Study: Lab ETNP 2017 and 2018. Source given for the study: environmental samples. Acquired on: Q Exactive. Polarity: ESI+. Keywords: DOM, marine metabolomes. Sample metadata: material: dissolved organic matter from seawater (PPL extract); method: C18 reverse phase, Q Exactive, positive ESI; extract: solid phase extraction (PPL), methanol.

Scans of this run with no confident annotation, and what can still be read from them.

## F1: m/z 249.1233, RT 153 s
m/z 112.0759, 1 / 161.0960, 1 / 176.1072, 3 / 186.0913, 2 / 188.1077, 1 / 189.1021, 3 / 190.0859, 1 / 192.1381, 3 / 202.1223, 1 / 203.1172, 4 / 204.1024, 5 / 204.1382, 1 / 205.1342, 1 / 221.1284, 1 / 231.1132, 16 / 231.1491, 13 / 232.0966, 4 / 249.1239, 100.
Best ion formula, uncertain: C13H17N2O3+. (p = 0.60).
Peak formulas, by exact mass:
112.0759: C6H10NO+
161.0960: C11H13O+ loss of C2H4N2O2
176.1072: C11H14NO+ loss of C2H3NO2
186.0913: C12H12NO+ loss of CH5NO2
188.1077: C12H14NO+ loss of CH3NO2
189.1021: C11H13N2O+ loss of C2H4O2
190.0859: C11H12NO2+ loss of C2H5NO
203.1172: C12H15N2O+ loss of CH2O2
204.1024: C12H14NO2+ loss of CH3NO
205.1342: C12H17N2O+ loss of CO2
221.1284: C12H17N2O2+ loss of CO
231.1132: C13H15N2O2+ loss of H2O
232.0966: C13H14NO3+ loss of NH3
249.1239: C13H17N2O3+ precursor

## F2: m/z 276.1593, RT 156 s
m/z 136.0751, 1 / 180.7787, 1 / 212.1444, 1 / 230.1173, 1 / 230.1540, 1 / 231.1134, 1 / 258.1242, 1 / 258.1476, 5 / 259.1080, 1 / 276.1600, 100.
Composition C16H22NO3+; not identified further.

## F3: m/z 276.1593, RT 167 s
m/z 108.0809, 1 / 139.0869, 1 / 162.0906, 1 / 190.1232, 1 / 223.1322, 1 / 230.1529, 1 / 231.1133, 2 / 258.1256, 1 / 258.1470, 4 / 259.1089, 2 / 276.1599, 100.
C16H22NO3+; most likely C16H21NO3 as [M+H]+. No structure assigned.

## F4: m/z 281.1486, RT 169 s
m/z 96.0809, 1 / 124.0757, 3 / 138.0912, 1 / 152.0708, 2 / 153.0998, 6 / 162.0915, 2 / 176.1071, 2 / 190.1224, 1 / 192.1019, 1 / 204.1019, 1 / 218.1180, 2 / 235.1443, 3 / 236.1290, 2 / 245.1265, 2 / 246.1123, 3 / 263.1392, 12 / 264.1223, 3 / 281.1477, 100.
Neutral losses: NH3 to 264.1223, H2O + NH3 to 246.1123, 2 H2O to 245.1265. Low-mass fragments fit 152.0708 C8H10NO2+, 138.0912 C8H12NO+, 124.0757 C7H10NO+, 96.0809 C6H10N+.

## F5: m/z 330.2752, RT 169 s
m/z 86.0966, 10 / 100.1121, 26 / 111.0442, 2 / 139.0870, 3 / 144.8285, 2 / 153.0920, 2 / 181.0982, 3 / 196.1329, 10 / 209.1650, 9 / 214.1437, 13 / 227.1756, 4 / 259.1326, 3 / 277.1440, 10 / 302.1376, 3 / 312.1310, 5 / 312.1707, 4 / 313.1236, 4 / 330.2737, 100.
C17H36N3O3+; most likely C17H35N3O3 as [M+H]+. No structure assigned. This scan alone may not settle the call. (p = 0.81).
Peak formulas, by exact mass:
86.0966: C5H12N+
100.1121: C6H14N+
111.0442: C6H7O2+
139.0870: C7H11N2O+
214.1437: C11H20NO3+
227.1756: C12H23N2O2+
330.2737: C17H36N3O3+ precursor

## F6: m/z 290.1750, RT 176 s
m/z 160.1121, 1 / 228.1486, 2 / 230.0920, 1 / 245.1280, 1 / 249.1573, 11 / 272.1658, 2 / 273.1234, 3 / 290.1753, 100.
Composition C17H24NO3+; not identified further. This scan alone may not settle the call.

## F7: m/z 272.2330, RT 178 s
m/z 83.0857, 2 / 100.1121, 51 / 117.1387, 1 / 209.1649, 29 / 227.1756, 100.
Neutral losses: C2H7N to 227.1756. Candidate ion formulas, none certain: C14H30N3O2+ (score 0.72, explains 100%). The first would be C14H29N3O2 as [M+H]+. If C14H30N3O2+: assigned ions: 227.1756 C12H23N2O2+, 209.1649 C12H21N2O+, 100.1121 C6H14N+.

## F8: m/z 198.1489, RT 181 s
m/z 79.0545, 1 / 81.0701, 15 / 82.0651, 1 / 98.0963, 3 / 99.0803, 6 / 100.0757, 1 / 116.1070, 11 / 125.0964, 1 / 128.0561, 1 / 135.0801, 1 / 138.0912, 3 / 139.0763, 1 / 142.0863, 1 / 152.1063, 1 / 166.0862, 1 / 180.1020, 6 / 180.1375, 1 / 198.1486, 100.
C11H20NO2+; most likely C11H19NO2 as [M+H]+. No structure assigned. (p = 0.88).
Ranked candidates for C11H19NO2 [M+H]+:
C=CCCC(=O)NCCCCCC=O (in silico): 13%
N-(3-hydroxy-2,2-dimethylcyclobutyl)-3-methylbut-2-enamide, CC(C)=CC(=O)NC1CC(O)C1(C)C: 9%
N-(4-hydroxycyclohexyl)-3-methylbut-2-enamide, CC(C)=CC(=O)NC1CCC(O)CC1: 3%
something else: 75%
Peak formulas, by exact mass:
79.0545: C6H7+
81.0701: C6H9+
82.0651: C5H8N+
98.0963: C6H12N+
99.0803: C6H11O+ loss of C5H9NO
100.0757: C5H10NO+ loss of C6H10O
116.1070: C6H14NO+ loss of C5H6O
125.0964: C8H13O+ loss of C3H7NO
135.0801: C9H11O+ loss of C2H9NO
138.0912: C8H12NO+ loss of C3H8O
139.0763: C8H11O2+ loss of C3H9N
142.0863: C7H12NO2+ loss of C4H8
152.1063: C9H14NO+ loss of C2H6O
180.1375: C11H18NO+ loss of H2O
198.1486: C11H20NO2+ precursor

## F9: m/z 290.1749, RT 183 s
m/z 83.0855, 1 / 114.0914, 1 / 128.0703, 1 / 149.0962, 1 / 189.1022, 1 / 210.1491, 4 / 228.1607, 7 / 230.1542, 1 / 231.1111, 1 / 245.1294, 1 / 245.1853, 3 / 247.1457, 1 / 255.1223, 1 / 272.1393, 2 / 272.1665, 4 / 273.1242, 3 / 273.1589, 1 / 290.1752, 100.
Best ion formula, uncertain: C17H24NO3+.

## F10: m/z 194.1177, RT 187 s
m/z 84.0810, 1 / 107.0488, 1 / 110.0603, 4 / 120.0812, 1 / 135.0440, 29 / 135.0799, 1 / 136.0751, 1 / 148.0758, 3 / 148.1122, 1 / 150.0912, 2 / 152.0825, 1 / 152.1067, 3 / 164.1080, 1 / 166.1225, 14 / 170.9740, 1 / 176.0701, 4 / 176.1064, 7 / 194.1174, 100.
Composition C11H16NO2+; not identified further. This scan alone may not settle the call. (p = 0.96).
Ranked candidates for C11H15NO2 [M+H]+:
CC(=O)CC(C)Nc1ccc(O)cc1: 30%
2-phenyl-2-(propylamino)acetic acid, CCCNC(C(=O)O)c1ccccc1: 6%
something else: 64%
Peak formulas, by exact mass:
110.0603: C6H8NO+ loss of C5H8O
135.0440: C8H7O2+ loss of C3H9N
148.0758: C9H10NO+ loss of C2H6O
148.1122: C10H14N+ loss of CH2O2
150.0912: C9H12NO+ loss of C2H4O
152.1067: C9H14NO+ loss of C2H2O
166.1225: C10H16NO+ loss of CO
176.1064: C11H14NO+ loss of H2O
194.1174: C11H16NO2+ precursor

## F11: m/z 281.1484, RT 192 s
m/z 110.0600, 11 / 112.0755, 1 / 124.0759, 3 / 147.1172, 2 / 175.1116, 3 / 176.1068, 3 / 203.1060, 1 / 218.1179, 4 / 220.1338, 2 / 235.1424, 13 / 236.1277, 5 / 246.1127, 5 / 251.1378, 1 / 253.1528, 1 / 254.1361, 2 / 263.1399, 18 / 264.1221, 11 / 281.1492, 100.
Best ion formula, uncertain: C14H21N2O4+. This scan alone may not settle the call. (p = 0.80).
Peak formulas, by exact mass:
110.0600: C6H8NO+
112.0755: C6H10NO+
124.0759: C7H10NO+
147.1172: C11H15+
175.1116: C12H15O+
176.1068: C11H14NO+
203.1060: C13H15O2+ loss of CH6N2O2
218.1179: C13H16NO2+ loss of CH5NO2
220.1338: C13H18NO2+ loss of CH3NO2
236.1277: C13H18NO3+ loss of CH3NO
246.1127: C14H16NO3+ loss of H2O + NH3
263.1399: C14H19N2O3+ loss of H2O
264.1221: C14H18NO4+ loss of NH3
281.1492: C14H21N2O4+ precursor

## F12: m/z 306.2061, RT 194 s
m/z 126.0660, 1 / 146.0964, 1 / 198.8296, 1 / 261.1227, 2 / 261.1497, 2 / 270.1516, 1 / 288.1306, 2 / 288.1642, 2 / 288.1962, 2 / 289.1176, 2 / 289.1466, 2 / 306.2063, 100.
Best ion formula, uncertain: C18H28NO3+. The call may need more than this one scan.

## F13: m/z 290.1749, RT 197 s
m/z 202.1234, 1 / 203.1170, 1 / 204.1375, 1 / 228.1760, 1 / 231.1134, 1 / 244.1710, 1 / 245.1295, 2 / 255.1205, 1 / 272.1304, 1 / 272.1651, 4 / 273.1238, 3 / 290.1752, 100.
Composition C17H24NO3+; not identified further. This scan alone may not settle the call.

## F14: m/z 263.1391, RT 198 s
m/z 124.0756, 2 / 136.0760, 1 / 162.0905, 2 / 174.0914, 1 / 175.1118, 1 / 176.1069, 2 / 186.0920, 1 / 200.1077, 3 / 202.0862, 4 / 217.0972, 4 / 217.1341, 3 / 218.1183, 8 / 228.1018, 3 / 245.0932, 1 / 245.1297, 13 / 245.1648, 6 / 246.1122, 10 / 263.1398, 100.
Composition C14H19N2O3+; not identified further. (p = 1.00).
Peak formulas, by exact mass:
124.0756: C7H10NO+
136.0760: C8H10NO+
162.0905: C10H12NO+
174.0914: C11H12NO+ loss of C3H7NO2
175.1118: C12H15O+ loss of C2H4N2O2
176.1069: C11H14NO+ loss of C3H5NO2
186.0920: C12H12NO+ loss of C2H7NO2
200.1077: C13H14NO+ loss of CH5NO2
202.0862: C12H12NO2+ loss of C2H7NO
217.0972: C12H13N2O2+ loss of C2H6O
217.1341: C13H17N2O+ loss of CH2O2
218.1183: C13H16NO2+ loss of CH3NO
228.1018: C14H14NO2+ loss of H2O + NH3
246.1122: C14H16NO3+ loss of NH3
263.1398: C14H19N2O3+ precursor

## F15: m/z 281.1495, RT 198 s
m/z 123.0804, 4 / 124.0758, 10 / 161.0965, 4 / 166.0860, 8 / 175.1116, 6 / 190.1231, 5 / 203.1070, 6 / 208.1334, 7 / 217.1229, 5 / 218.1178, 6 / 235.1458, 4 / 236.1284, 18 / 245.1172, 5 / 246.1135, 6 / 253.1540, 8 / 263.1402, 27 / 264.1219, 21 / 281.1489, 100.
Composition C14H21N2O4+; not identified further. (p = 0.91).
Peak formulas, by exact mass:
123.0804: C8H11O+
124.0758: C7H10NO+
161.0965: C11H13O+
166.0860: C9H12NO2+
175.1116: C12H15O+
190.1231: C12H16NO+ loss of C2H5NO3
203.1070: C13H15O2+ loss of CH6N2O2
208.1334: C12H18NO2+ loss of C2H3NO2
218.1178: C13H16NO2+ loss of CH5NO2
236.1284: C13H18NO3+ loss of CH3NO
253.1540: C13H21N2O3+ loss of CO
281.1489: C14H21N2O4+ precursor

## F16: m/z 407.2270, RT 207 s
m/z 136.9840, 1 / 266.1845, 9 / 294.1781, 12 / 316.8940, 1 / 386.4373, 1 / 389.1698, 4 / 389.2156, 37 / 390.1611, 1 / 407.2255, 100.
Best ion formula, uncertain: C18H32N4NaO5+. (p = 0.59).
Peak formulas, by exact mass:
266.1845: C12H25N3NaO2+
294.1781: C13H25N3NaO3+
389.2156: C18H30N4NaO4+ loss of H2O
407.2255: C18H32N4NaO5+ precursor

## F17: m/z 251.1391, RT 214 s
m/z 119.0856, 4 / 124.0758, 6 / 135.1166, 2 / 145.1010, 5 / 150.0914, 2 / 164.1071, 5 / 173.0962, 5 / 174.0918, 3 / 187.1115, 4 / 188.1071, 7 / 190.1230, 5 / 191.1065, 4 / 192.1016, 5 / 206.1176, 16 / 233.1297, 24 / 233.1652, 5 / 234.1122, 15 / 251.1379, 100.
C13H19N2O3+; most likely C13H18N2O3 as [M+H]+. No structure assigned. (p = 0.71).
Peak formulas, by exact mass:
119.0856: C9H11+
124.0758: C7H10NO+
135.1166: C10H15+
145.1010: C11H13+
150.0914: C9H12NO+
164.1071: C10H14NO+ loss of C3H5NO2
173.0962: C12H13O+ loss of CH6N2O2
174.0918: C11H12NO+ loss of C2H7NO2
188.1071: C12H14NO+ loss of CH5NO2
190.1230: C12H16NO+ loss of CH3NO2
191.1065: C12H15O2+ loss of CH4N2O
192.1016: C11H14NO2+ loss of C2H5NO
206.1176: C12H16NO2+ loss of CH3NO
234.1122: C13H16NO3+ loss of NH3
251.1379: C13H19N2O3+ precursor

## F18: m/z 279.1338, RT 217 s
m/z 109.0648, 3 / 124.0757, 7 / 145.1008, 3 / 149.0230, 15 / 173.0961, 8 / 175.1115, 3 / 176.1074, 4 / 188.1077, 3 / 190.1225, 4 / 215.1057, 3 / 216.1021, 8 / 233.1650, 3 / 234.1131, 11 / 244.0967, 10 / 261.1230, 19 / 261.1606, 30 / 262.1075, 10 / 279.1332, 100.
Best ion formula, uncertain: C14H19N2O4+. (p = 0.88).
Peak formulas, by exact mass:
109.0648: C7H9O+
124.0757: C7H10NO+
145.1008: C11H13+
149.0230: C8H5O3+
173.0961: C12H13O+
175.1115: C12H15O+
176.1074: C11H14NO+
188.1077: C12H14NO+ loss of C2H5NO3
190.1225: C12H16NO+ loss of C2H3NO3
216.1021: C13H14NO2+ loss of CH5NO2
234.1131: C13H16NO3+ loss of CH3NO
244.0967: C14H14NO3+ loss of H2O + NH3
261.1230: C14H17N2O3+ loss of H2O
262.1075: C14H16NO4+ loss of NH3
279.1332: C14H19N2O4+ precursor

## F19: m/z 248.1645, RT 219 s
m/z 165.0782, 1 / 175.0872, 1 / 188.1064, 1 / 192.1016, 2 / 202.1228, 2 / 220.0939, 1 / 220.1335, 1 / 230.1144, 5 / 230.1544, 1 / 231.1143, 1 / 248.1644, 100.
Composition C15H22NO2+; not identified further. (p = 1.00).
Ranked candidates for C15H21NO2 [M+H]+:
O=C1CC2=C(CCN3CCC4CCCCC243)CO1: 12%
CC1CC2C(=O)C(O)=C3CCN4CCCC2C34C1: 11%
CC1CC(=O)N2CCCC3=C(CC2)C(CC3=O)C1: 3%
CC(C)C1C2OC(=O)C1C1CCC3C=NC2C31C (in silico): 3%
something else: 71%
Peak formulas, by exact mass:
188.1064: C12H14NO+ loss of C3H8O
192.1016: C11H14NO2+ loss of C4H8
202.1228: C13H16NO+ loss of C2H6O
220.1335: C13H18NO2+ loss of C2H4
230.1544: C15H20NO+ loss of H2O
248.1644: C15H22NO2+ precursor

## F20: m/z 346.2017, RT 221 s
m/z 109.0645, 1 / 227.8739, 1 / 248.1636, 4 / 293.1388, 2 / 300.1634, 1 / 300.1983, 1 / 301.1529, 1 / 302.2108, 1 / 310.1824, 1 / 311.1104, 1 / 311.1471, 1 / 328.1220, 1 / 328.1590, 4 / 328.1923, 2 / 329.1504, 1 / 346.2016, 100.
Best ion formula, uncertain: C20H28NO4+. This scan alone may not settle the call.

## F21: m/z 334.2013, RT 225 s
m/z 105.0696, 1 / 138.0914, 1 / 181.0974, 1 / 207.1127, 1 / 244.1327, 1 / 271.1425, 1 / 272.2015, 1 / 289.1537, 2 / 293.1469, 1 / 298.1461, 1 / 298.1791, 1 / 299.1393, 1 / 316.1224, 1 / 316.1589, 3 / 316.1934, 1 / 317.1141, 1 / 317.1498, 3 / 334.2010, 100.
C19H28NO4+; most likely C19H27NO4 as [M+H]+. No structure assigned.

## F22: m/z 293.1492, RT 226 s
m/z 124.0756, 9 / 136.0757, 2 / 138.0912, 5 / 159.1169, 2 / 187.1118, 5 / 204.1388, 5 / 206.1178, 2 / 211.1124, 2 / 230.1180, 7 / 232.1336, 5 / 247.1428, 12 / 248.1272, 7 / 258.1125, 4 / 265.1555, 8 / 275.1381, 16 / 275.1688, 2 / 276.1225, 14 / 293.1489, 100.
C15H21N2O4+; most likely C15H20N2O4 as [M+H]+. No structure assigned. (p = 0.72).
Ranked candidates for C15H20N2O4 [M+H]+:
Bripiodionen, CC(C)C1OC(=C2C(=O)C(CC(N)=O)N=C2O)C=CC1C: 17%
Epiderstatin, CC1CC(C)C(O)=NC1=CC(=O)CC1CC(=O)N=C(O)C1: 9%
something else: 74%
Peak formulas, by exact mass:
124.0756: C7H10NO+
136.0757: C8H10NO+
138.0912: C8H12NO+
159.1169: C12H15+
187.1118: C13H15O+
204.1388: C13H18NO+ loss of C2H3NO3
206.1178: C12H16NO2+ loss of C3H5NO2
230.1180: C14H16NO2+ loss of CH5NO2
232.1336: C14H18NO2+ loss of CH3NO2
248.1272: C14H18NO3+ loss of CH3NO
258.1125: C15H16NO3+ loss of H2O + NH3
265.1555: C14H21N2O3+ loss of CO
275.1381: C15H19N2O3+ loss of H2O
276.1225: C15H18NO4+ loss of NH3
293.1489: C15H21N2O4+ precursor

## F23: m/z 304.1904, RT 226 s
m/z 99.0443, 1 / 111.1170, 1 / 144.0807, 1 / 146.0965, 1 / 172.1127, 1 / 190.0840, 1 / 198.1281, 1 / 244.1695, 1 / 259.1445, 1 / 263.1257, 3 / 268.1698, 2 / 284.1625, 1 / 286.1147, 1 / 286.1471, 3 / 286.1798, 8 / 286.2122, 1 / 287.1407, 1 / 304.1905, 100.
Best ion formula, uncertain: C18H26NO3+. (p = 0.69).
Peak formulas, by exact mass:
99.0443: C5H7O2+
111.1170: C8H15+
144.0807: C10H10N+
146.0965: C10H12N+
172.1127: C12H14N+
198.1281: C14H16N+
244.1695: C16H22NO+ loss of C2H4O2
268.1698: C18H22NO+ loss of 2 H2O
286.1798: C18H24NO2+ loss of H2O
304.1905: C18H26NO3+ precursor

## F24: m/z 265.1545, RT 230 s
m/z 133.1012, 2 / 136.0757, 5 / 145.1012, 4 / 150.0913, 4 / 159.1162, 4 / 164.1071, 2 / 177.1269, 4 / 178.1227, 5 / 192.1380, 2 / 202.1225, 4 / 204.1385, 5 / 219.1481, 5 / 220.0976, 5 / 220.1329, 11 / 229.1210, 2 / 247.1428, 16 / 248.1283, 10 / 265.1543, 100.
Composition C14H21N2O3+; not identified further. (p = 0.99).
Peak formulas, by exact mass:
133.1012: C10H13+
136.0757: C8H10NO+
145.1012: C11H13+
150.0913: C9H12NO+
159.1162: C12H15+
164.1071: C10H14NO+
177.1269: C12H17O+ loss of C2H4N2O2
178.1227: C11H16NO+ loss of C3H5NO2
192.1380: C12H18NO+ loss of C2H3NO2
202.1225: C13H16NO+ loss of CH5NO2
204.1385: C13H18NO+ loss of CH3NO2
220.0976: C12H14NO3+ loss of C2H7N
220.1329: C13H18NO2+ loss of CH3NO
248.1283: C14H18NO3+ loss of NH3
265.1543: C14H21N2O3+ precursor

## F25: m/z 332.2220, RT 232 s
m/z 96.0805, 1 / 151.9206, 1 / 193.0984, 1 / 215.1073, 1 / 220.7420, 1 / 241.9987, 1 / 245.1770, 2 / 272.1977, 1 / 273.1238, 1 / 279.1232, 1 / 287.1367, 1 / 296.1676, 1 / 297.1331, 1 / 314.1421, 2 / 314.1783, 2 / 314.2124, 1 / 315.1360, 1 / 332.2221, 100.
Best ion formula, uncertain: C20H30NO3+. This scan alone may not settle the call.
